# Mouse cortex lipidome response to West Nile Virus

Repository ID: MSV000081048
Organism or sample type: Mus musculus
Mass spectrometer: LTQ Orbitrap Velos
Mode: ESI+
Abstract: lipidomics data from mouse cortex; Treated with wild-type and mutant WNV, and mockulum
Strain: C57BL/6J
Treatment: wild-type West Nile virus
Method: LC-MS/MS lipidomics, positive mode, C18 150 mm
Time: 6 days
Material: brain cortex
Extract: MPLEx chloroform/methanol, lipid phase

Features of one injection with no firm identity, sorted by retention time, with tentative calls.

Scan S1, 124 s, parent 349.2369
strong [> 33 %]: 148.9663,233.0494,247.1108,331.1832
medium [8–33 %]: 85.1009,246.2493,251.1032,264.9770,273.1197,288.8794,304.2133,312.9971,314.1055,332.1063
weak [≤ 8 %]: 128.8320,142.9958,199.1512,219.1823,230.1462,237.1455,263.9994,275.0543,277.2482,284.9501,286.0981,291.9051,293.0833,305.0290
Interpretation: Tentative composition C21H33O4+. This scan alone may not settle the call. Much of the strong signal is not assigned to this ion.

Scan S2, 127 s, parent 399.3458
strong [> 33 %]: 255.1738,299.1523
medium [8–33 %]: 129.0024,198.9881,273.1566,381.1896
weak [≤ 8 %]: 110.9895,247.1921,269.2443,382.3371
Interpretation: Ion formula C24H47O4+; adduct and structure open. This scan alone may not settle the call. Much of the strong signal is not assigned to this ion.

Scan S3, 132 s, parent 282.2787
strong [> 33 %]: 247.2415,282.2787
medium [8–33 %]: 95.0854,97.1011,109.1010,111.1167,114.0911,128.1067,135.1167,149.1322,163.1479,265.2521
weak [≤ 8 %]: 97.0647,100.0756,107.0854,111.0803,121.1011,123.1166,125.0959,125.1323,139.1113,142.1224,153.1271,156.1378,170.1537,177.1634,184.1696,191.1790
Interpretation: A weak lead: FA 18:1 amide, C18H35NO, [M+H]+.
Annotated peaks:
- 95.0854 C7H11+
- 97.0647 C6H9O+
- 97.1011 C7H13+
- 100.0756 C5H10NO+
- 107.0854 C8H11+
- 109.1010 C8H13+
- 111.0803 C7H11O+
- 111.1167 C8H15+
- 114.0911 C6H12NO+
- 121.1011 C9H13+
- 123.1166 C9H15+
- 125.0959 C8H13O+
- 125.1323 C9H17+
- 128.1067 C7H14NO+
- 135.1167 C10H15+
- 139.1113 C9H15O+
- 142.1224 C8H16NO+
- 149.1322 C11H17+
- 153.1271 C10H17O+
- 156.1378 C9H18NO+
- 170.1537 C10H20NO+
- 184.1696 C11H22NO+ (C7H14 lost)
- 247.2415 C18H31+ (H2O + NH3 lost)
- 265.2521 C18H33O+ (NH3 lost)
- 282.2787 C18H36NO+ (precursor)

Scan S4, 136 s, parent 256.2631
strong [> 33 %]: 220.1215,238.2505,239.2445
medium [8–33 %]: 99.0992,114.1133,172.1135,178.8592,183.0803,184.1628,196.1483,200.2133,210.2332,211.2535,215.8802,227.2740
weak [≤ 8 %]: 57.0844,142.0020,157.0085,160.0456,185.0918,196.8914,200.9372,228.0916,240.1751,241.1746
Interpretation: Tentative composition C16H34NO+. This scan alone may not settle the call. Much of the strong signal is not assigned to this ion.

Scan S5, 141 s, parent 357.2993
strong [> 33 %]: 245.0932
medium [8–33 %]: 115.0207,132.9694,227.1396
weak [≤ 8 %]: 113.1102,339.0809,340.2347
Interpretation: Ion formula C21H41O4+; adduct and structure open. This scan alone may not settle the call. Much of the strong signal is not assigned to this ion.

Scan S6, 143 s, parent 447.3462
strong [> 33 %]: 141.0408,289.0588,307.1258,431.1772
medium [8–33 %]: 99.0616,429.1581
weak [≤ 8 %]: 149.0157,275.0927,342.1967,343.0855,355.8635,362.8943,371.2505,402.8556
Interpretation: Tentative composition C28H47O4+. This scan alone may not settle the call. Much of the strong signal is not assigned to this ion.

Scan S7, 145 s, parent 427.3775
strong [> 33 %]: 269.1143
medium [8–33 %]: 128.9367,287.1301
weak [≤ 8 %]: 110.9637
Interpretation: Tentative composition C26H51O4+. This scan alone may not settle the call. Much of the strong signal is not assigned to this ion.

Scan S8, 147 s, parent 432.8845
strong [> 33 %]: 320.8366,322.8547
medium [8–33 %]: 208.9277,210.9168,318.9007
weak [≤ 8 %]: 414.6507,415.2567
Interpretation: Reads as inorganic or metal-containing ion. This scan alone may not settle the call.

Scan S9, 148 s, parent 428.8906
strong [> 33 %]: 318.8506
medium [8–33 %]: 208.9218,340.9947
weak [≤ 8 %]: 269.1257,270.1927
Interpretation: Ion formula C9H16Cl6O4P+; adduct and structure open. This scan alone may not settle the call. Much of the strong signal is not assigned to this ion.

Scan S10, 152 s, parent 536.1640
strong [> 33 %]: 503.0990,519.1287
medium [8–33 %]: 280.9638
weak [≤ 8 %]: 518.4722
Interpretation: Reads as siloxane background ion. This scan alone may not settle the call.

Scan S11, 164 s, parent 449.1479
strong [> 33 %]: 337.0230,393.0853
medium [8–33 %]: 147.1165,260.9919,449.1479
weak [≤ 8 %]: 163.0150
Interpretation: C19H31O8P2+; most likely C19H30O8P2 as [M+H]+. No structure assigned.
Ranked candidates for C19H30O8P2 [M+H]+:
- CC(C)(C)c1ccc(OP2(=O)OCC3(COP(=O)(O)OC3)CO2)c(C(C)(C)C)c1 0.43
- not listed 0.57
Annotated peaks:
- 147.1165 C11H15+
- 163.0150 C5H8O4P+
- 260.9919 C5H11O8P2+
- 337.0230 C11H15O8P2+
- 393.0853 C15H23O8P2+ (C4H8 lost)
- 449.1479 C19H31O8P2+ (precursor)

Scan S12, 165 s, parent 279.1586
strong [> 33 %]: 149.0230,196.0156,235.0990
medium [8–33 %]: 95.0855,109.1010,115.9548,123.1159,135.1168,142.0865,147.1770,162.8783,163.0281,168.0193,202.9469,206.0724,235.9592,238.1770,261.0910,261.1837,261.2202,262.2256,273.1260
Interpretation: C16H23O4+; most likely C16H22O4 as [M+H]+. No structure assigned.

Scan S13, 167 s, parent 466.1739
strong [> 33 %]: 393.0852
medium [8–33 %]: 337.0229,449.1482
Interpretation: Tentative composition C19H34NO8P2+. This ion alone may not settle the call.
Annotated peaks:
- 337.0229 C11H15O8P2+
- 393.0852 C15H23O8P2+ (C4H11N lost)
- 449.1482 C19H31O8P2+ (NH3 lost)

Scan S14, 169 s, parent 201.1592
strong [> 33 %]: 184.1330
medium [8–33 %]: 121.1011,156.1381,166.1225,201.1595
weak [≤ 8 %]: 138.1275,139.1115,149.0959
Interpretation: Tentatively decanediamide, NC(=O)CCCCCCCCC(N)=O or a related isomer (C10H20N2O2, [M+H]+). Likely class: Fatty Acyls.
Ranked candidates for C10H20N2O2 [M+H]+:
- decanediamide, NC(=O)CCCCCCCCC(N)=O 0.38
- 2-methylnonanediamide, CC(CCCCCCC(N)=O)C(N)=O 0.03
- not listed 0.59
Annotated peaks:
- 121.1011 C9H13+ (CH8N2O2 lost)
- 139.1115 C9H15O+ (CH6N2O lost)
- 156.1381 C9H18NO+ (CH3NO lost)
- 166.1225 C10H16NO+ (H2O + NH3 lost)
- 184.1330 C10H18NO2+ (NH3 lost)
- 201.1595 C10H21N2O2+ (precursor)

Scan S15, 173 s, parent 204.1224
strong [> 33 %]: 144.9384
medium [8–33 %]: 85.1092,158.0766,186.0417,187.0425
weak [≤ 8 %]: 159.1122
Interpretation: Tentative composition C9H18NO4+. Much of the strong signal is not assigned to this ion.

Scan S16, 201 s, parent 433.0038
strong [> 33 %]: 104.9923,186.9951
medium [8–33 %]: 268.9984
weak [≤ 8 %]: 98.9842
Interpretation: Probably not a sample metabolite as such: salt cluster ion, C10H15O10Na6+.

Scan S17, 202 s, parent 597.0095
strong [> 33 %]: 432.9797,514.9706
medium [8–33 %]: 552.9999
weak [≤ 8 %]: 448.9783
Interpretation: Reads as inorganic or metal-containing ion.

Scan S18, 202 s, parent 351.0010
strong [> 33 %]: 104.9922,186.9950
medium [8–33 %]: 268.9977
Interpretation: Probably not a sample metabolite as such: salt cluster ion, C8H12O8Na5+.

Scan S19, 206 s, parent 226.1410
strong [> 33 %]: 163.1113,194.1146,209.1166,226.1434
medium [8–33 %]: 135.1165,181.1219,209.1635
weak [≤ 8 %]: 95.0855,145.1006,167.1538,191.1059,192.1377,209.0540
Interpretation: Mass differences fit CH4O to 194.1146.
